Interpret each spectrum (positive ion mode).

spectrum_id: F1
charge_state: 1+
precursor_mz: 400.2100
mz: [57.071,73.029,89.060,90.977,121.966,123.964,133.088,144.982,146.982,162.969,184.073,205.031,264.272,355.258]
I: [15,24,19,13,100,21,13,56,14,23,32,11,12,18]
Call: No confident formula. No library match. RT 5.7 min.

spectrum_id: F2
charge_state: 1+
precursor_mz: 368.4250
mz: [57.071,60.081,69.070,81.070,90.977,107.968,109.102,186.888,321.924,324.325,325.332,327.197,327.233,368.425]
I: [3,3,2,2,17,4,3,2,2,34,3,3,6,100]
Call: No confident formula. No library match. RT 5.7 min.

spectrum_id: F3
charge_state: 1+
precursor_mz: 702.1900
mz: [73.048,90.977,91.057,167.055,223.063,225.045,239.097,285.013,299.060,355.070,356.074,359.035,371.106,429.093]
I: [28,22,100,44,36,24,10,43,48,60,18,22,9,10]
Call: No confident formula. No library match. RT 5.8 min.

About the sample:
Acquired on: Q Exactive
Preparation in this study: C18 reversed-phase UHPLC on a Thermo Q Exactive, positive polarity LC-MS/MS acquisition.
Run type: pooled QC
Method: C18 RP-UHPLC, positive mode, Q Exactive
Project: ONR HumanStudy
Tags: Sleep
MassIVE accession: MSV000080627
